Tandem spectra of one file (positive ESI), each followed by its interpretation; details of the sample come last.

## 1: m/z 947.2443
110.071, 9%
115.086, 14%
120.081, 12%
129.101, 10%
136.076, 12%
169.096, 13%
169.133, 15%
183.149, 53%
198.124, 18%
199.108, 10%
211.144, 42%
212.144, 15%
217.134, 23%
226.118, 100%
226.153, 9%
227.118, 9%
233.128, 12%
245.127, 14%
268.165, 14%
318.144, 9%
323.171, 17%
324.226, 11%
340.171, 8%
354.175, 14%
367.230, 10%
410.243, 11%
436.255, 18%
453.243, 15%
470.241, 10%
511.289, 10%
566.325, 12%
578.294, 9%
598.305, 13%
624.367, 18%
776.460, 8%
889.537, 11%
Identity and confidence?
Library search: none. No formula scored well. Small ions: 136.076 C8H10NO+, 120.081 C8H10N+, 115.086 C5H11N2O+, 110.071 C5H8N3+. Retention time: 5.1 min.

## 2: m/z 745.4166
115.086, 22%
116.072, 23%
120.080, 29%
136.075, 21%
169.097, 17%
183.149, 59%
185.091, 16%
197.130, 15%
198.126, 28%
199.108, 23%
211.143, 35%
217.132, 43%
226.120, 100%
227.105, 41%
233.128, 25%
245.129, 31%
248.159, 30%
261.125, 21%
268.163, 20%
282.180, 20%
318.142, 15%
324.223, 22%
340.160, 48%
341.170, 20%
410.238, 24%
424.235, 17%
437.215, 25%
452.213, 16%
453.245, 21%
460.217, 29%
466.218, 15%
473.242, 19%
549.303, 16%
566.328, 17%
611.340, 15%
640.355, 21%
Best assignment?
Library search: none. No formula scored well. Small ions: 120.080 C8H10N+, 115.086 C5H11N2O+. Possible markers: 120.080 (phenylalanine immonium). Retention time: 4.6 min.

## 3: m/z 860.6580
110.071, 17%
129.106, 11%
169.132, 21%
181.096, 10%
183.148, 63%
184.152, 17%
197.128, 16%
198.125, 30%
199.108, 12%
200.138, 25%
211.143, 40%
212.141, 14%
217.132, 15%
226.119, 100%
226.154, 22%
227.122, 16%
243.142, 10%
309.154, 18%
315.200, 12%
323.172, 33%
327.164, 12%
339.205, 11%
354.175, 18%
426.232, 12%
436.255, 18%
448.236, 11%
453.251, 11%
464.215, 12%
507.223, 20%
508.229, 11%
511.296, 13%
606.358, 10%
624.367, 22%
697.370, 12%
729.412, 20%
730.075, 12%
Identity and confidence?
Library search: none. No formula scored well. Small ions: 110.071 C5H8N3+. Possible markers: 110.071 (histidine immonium). Retention time: 5.0 min.

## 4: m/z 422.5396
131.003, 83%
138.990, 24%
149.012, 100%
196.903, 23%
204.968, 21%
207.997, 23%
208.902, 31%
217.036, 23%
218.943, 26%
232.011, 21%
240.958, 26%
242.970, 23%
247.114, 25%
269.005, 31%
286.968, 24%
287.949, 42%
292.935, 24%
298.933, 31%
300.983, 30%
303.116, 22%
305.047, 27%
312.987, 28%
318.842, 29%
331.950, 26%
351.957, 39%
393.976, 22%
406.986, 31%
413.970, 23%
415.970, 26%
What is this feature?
Likely inorganic or metal-containing ion. Confidence 0.65. Retention time: 4.2 min.

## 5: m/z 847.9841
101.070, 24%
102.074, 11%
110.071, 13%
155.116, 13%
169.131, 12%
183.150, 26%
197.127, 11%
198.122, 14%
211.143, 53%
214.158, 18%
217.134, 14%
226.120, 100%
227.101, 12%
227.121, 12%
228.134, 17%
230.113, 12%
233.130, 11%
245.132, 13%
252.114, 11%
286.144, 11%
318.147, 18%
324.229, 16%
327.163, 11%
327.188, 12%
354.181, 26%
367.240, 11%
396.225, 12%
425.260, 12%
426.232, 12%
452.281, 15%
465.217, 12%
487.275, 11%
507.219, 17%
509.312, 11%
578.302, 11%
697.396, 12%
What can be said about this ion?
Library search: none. No formula scored well. Small ions: 110.071 C5H8N3+, 101.070 C4H9N2O+. Retention time: 5.1 min.

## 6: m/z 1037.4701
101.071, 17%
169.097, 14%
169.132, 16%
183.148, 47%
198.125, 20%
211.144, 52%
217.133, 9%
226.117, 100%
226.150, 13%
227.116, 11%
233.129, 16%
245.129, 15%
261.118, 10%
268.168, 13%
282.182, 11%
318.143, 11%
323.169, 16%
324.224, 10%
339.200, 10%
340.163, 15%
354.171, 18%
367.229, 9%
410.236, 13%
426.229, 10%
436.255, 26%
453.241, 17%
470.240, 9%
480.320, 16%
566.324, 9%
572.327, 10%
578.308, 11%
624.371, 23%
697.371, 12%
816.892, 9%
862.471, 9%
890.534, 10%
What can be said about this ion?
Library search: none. No formula scored well. Small ions: 169.097 C8H13N2O2+, 101.071 C4H9N2O+. Retention time: 5.1 min.

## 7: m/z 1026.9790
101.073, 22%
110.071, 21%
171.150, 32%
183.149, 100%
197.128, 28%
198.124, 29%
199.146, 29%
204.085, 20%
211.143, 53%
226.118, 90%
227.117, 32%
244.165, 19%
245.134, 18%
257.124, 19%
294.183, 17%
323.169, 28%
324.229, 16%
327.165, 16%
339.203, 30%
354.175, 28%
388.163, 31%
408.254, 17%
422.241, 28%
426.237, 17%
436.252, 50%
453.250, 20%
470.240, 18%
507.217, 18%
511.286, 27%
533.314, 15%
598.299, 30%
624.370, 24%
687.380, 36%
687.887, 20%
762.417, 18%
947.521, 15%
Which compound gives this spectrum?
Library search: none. No formula scored well. Small ions: 171.150 C9H19N2O+. Retention time: 5.0 min.

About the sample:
Organism: Homo sapiens
Acquired on: maXis
Sample: method: positive ESI, C18 RP-UPLC, maXis Impact, 5 uL injection; clinical group: healthy; material: breast milk; extract: methanol-water (4:1)
